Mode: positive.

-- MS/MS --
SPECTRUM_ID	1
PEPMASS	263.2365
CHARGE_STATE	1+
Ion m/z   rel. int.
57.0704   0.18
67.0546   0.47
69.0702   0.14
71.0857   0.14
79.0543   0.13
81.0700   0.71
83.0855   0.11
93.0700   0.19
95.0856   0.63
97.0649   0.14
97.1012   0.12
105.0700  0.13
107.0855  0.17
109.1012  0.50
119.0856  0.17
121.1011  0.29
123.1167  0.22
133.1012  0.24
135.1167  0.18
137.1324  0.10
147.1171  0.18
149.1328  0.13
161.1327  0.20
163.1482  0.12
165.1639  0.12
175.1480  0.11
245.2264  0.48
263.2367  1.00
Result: Composition C18H31O+; not identified further. RT = 6.1 min.
Peak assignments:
  263.2367: precursor
  245.2264: C18H29+ loss of H2O
  175.1480: C13H19+ loss of C5H12O
  165.1639: C12H21+ loss of C6H10O
  163.1482: C12H19+
  161.1327: C12H17+
  149.1328: C11H17+
  147.1171: C11H15+
  137.1324: C10H17+
  135.1167: C10H15+
  133.1012: C10H13+
  123.1167: C9H15+
  121.1011: C9H13+
  119.0856: C9H11+
  109.1012: C8H13+
  107.0855: C8H11+
  105.0700: C8H9+
  97.1012: C7H13+
  97.0649: C6H9O+
  95.0856: C7H11+
  93.0700: C7H9+
  83.0855: C6H11+
  81.0700: C6H9+
  79.0543: C6H7+
  71.0857: C5H11+
  69.0702: C5H9+
  67.0546: C5H7+
  57.0704: C4H9+

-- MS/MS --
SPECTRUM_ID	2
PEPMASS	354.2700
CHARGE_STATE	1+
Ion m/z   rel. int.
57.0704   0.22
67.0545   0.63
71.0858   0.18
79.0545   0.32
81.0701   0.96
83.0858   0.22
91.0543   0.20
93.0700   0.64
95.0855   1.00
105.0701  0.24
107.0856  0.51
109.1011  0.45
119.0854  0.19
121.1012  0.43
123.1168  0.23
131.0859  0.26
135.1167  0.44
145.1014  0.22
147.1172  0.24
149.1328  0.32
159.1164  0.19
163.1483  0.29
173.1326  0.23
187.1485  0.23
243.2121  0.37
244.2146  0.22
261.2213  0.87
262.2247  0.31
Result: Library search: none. Formula: undetermined. Small ions: 149.1328 C11H17+, 147.1172 C11H15+, 145.1014 C11H13+, 135.1167 C10H15+, 131.0859 C10H11+, 123.1168 C9H15+, 121.1012 C9H13+, 119.0854 C9H11+, 109.1011 C8H13+, 107.0856 C8H11+, 105.0701 C8H9+, 95.0855 C7H11+, 93.0700 C7H9+, 91.0543 C7H7+, 83.0858 C6H11+, 81.0701 C6H9+, 79.0545 C6H7+, 71.0858 C5H11+, 67.0545 C5H7+, 57.0704 C4H9+. Often a marker: 91.0543 (benzyl or tropylium); isomers are possible. RT = 6.0 min

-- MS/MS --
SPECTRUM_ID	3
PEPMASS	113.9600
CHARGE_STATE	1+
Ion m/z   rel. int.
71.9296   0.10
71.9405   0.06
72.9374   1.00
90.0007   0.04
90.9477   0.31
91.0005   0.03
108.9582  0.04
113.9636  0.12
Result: Reads as inorganic or metal-containing ion. RT = 6.1 min

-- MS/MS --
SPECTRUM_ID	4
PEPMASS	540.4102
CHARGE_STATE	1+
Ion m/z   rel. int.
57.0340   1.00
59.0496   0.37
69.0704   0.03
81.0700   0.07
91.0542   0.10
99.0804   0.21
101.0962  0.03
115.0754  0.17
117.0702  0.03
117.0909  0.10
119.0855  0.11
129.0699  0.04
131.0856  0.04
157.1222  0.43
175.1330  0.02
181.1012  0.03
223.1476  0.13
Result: Ion C27H58NO9+, likely [M+NH4]+ of C27H54O9; structure open. RT = 6.1 min.
Peak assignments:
  223.1476: C17H19+
  157.1222: C9H17O2+
  119.0855: C9H11+
  117.0909: C6H13O2+
  115.0754: C6H11O2+
  99.0804: C6H11O+
  91.0542: C7H7+
  81.0700: C6H9+
  59.0496: C3H7O+
  57.0340: C3H5O+
Ranked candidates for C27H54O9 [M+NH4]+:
  C=CCOCC(C)OCC(C)OCC(C)OCC(C)OCC(C)OCC(C)OCC(C)OCC(C)O (in silico), p=0.19
  C=CCOC(C)COC(C)COC(C)COC(C)COC(C)COC(C)COC(C)COC(C)CO (in silico), p=0.03
  not listed, p=0.78

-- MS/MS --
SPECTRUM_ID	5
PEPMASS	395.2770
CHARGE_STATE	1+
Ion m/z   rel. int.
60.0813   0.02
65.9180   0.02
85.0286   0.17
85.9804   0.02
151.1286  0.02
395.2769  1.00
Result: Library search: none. Formula: undetermined. Small ions: 85.0286 C4H5O2+, 60.0813 C3H10N+. Often a marker: 85.0286 (the acylcarnitine marker); isomers are possible. RT = 6.0 min

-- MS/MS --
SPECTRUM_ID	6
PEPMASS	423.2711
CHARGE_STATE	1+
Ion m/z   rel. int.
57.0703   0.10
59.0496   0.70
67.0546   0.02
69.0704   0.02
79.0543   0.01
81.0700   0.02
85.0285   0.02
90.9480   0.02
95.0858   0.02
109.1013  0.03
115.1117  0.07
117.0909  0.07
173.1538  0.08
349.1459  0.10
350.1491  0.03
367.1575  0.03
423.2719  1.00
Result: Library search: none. Formula candidates: C22H38F3O4+, score 0.13. Small ions: 173.1538 C10H21O2+, 117.0909 C6H13O2+, 115.1117 C7H15O+, 59.0496 C3H7O+, 57.0703 C4H9+. RT = 6.1 min

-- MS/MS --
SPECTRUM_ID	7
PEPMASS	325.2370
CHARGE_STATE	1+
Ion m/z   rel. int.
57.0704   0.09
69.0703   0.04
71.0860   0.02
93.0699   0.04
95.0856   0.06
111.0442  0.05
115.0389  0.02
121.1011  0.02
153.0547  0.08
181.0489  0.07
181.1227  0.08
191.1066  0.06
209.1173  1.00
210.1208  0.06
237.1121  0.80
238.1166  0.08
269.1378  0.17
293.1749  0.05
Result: Ion C19H33O4+, likely [M+H]+ of C19H32O4; structure open. RT = 6.0 min.
Peak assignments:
  209.1173: C12H17O3+
  181.1227: C11H17O2+
  153.0547: C8H9O3+
  111.0442: C6H7O2+
  95.0856: C7H11+
  93.0699: C7H9+
  57.0704: C4H9+

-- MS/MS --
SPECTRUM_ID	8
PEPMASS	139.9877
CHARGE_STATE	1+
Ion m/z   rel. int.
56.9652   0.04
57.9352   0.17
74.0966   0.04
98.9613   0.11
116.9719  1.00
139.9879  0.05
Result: Reads as inorganic or metal-containing ion. This scan alone may not settle the call. RT = 6.0 min

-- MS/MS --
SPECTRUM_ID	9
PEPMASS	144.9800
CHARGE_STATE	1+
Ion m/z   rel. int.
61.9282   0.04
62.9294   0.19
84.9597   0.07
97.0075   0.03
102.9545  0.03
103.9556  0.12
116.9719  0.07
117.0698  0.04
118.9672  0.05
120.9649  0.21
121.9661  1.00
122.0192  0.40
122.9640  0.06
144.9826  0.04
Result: Reads as inorganic or metal-containing ion. RT = 6.2 min

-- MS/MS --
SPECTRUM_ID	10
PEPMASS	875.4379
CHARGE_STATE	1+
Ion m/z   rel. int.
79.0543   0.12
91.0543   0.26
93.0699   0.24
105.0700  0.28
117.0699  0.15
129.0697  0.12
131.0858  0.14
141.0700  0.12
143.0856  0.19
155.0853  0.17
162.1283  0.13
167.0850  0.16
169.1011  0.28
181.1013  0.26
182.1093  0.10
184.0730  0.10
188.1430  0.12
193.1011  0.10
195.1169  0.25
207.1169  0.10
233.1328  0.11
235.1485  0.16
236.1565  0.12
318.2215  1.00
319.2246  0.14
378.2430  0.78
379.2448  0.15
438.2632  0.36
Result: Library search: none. Formula: undetermined. Small ions: 169.1011 C13H13+, 162.1283 C11H16N+, 155.0853 C12H11+, 143.0856 C11H11+, 141.0700 C11H9+, 131.0858 C10H11+, 129.0697 C10H9+, 117.0699 C9H9+, 105.0700 C8H9+, 93.0699 C7H9+, 91.0543 C7H7+, 79.0543 C6H7+. Often a marker: 91.0543 (benzyl or tropylium); isomers are possible. RT = 6.1 min

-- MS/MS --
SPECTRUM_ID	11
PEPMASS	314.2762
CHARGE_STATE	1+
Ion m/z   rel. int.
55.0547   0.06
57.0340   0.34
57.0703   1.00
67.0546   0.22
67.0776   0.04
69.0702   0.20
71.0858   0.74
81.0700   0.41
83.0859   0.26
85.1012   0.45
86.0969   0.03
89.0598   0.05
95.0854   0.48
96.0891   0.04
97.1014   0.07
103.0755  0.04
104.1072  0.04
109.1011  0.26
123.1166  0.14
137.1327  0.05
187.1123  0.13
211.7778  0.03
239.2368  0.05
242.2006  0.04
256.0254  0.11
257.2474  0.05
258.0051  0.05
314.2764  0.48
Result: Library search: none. Formula: undetermined. Small ions: 109.1011 C8H13+, 97.1014 C7H13+, 95.0854 C7H11+, 89.0598 C4H9O2+, 85.1012 C6H13+, 83.0859 C6H11+, 81.0700 C6H9+, 71.0858 C5H11+, 69.0702 C5H9+, 67.0546 C5H7+, 57.0703 C4H9+, 57.0340 C3H5O+, 55.0547 C4H7+. RT = 6.1 min

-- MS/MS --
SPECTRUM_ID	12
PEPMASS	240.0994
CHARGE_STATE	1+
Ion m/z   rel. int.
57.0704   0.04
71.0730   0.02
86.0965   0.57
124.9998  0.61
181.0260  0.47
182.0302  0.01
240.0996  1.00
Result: [M]+ of C8H19NO5P; a weak lead is C[N+](C)(C)CCOP(=O)(O)OCCC=O or something close to it. RT = 6.1 min.
Peak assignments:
  240.0996: precursor
  181.0260: C5H10O5P+ loss of C3H9N
  124.9998: C2H6O4P+
  86.0965: C5H12N+
  57.0704: C4H9+
Ranked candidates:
  Glycero-3-phosphocholine, C[N+](C)(C)CCOP(=O)([O-])OCC(O)CO as [M+H-H2O]+, p=0.30
  C[N+](C)(C)CCOP(=O)(O)OCCC=O as [M]+, p=0.21
  C[N+](C)(C)CCOP(=O)([O-])OCC1CO1 as [M+H]+, p=0.06
  2-oxopropyl 2-(trimethylazaniumyl)ethyl phosphate, CC(=O)COP(=O)([O-])OCC[N+](C)(C)C as [M]+, p=0.06
  not listed, p=0.37

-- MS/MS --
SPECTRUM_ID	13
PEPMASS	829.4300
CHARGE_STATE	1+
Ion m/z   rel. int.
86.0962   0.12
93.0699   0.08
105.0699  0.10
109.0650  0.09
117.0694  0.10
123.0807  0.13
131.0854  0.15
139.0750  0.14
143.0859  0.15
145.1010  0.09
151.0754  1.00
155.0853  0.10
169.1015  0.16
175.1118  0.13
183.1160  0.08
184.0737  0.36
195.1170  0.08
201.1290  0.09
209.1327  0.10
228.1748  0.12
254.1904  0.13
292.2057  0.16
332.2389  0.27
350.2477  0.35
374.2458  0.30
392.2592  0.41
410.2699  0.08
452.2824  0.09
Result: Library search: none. Formula: undetermined. Small ions: 169.1015 C13H13+, 155.0853 C12H11+, 145.1010 C11H13+, 143.0859 C11H11+, 131.0854 C10H11+, 123.0807 C8H11O+, 117.0694 C9H9+, 109.0650 C7H9O+, 105.0699 C8H9+, 93.0699 C7H9+, 86.0962 C5H12N+. RT = 6.0 min

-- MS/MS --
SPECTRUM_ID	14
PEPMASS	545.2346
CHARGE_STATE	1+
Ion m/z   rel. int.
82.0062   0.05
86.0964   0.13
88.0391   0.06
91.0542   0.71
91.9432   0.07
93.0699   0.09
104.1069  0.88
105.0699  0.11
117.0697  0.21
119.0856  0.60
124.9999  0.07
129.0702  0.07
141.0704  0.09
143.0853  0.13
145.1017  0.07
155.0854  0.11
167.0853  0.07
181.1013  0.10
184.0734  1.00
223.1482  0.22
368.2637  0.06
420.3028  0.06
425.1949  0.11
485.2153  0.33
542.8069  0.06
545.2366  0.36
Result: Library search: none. Formula: undetermined. Precursor loses C2H4O2 to 485.2153. Small ions: 155.0854 C12H11+, 145.1017 C11H13+, 143.0853 C11H11+, 141.0704 C11H9+, 129.0702 C10H9+, 119.0856 C9H11+, 117.0697 C9H9+, 105.0699 C8H9+, 104.1069 C5H14NO+, 93.0699 C7H9+, 91.0542 C7H7+, 88.0391 C3H6NO2+, 86.0964 C5H12N+. Often a marker: 104.1069 (choline), 91.0542 (benzyl or tropylium); isomers are possible. RT = 6.1 min

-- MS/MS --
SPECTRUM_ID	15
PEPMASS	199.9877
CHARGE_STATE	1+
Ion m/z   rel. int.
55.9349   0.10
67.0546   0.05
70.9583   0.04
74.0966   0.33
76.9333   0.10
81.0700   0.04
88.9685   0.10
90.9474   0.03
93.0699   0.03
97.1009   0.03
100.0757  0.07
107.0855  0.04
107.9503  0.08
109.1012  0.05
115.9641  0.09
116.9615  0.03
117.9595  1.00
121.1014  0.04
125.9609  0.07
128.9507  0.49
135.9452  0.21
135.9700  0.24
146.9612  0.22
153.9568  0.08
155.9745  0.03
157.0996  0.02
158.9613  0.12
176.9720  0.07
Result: Reads as inorganic or metal-containing ion. RT = 6.1 min

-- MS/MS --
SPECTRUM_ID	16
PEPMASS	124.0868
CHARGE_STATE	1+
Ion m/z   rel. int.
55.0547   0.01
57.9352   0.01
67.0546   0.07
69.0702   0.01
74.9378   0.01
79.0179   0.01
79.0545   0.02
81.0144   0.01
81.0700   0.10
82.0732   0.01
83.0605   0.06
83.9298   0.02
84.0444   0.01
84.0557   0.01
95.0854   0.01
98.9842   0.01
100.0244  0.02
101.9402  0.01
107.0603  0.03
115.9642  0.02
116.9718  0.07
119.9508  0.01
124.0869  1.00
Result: Composition C6H10N3+; not identified further. RT = 6.0 min

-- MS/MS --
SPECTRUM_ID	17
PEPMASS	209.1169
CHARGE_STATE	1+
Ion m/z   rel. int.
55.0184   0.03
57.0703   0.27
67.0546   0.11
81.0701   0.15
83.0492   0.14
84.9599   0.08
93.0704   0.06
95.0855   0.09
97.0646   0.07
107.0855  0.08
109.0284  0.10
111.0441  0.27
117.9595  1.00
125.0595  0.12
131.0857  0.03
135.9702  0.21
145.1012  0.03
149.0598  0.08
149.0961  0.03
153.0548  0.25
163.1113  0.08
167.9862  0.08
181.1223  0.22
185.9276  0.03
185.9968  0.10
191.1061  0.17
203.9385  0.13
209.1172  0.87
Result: Best ion formula, uncertain: C12H17O3+. RT = 6.0 min.
Peak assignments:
  209.1172: precursor
  191.1061: C12H15O2+ loss of H2O
  181.1223: C11H17O2+ loss of CO
  163.1113: C11H15O+ loss of CH2O2
  153.0548: C8H9O3+ loss of C4H8
  149.0598: C9H9O2+ loss of C3H8O
  125.0595: C7H9O2+ loss of C5H8O
  111.0441: C6H7O2+ loss of C6H10O
  109.0284: C6H5O2+
  107.0855: C8H11+
  97.0646: C6H9O+
  95.0855: C7H11+
  93.0704: C7H9+
  83.0492: C5H7O+
  81.0701: C6H9+
  67.0546: C5H7+
  57.0703: C4H9+

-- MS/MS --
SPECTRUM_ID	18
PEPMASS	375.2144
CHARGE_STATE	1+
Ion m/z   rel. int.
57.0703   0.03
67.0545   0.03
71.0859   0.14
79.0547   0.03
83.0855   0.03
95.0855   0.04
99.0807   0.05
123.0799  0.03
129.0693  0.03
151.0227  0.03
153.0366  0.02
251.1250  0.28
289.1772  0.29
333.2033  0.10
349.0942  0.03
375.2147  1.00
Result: Best ion formula, uncertain: C20H32NaO5+. RT = 6.1 min.
Peak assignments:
  375.2147: precursor
  333.2033: C18H30NaO4+ loss of C2H2O
  289.1772: C16H26NaO3+ loss of C4H6O2
  251.1250: C12H20NaO4+
  129.0693: C10H9+
  123.0799: C8H11O+
  99.0807: C6H11O+
  95.0855: C7H11+
  83.0855: C6H11+
  79.0547: C6H7+
  71.0859: C5H11+
  67.0545: C5H7+
  57.0703: C4H9+

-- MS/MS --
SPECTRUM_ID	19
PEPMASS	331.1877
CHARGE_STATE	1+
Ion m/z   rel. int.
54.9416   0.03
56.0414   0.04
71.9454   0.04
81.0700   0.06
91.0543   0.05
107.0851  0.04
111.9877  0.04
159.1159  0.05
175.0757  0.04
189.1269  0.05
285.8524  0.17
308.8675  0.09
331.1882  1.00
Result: Best ion formula, uncertain: C18H28NaO4+. This scan alone may not settle the call. RT = 6.0 min

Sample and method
Sample origin: Mus musculus
MS platform: Q Exactive
Study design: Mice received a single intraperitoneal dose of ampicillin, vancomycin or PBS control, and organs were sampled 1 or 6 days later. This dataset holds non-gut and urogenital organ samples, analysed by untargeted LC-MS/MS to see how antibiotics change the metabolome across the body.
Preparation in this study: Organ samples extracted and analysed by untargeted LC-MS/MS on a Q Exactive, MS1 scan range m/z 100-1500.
Material: trachea
Sex: female
Data set: ABX 3D Mouse Plates 22-28
Accession: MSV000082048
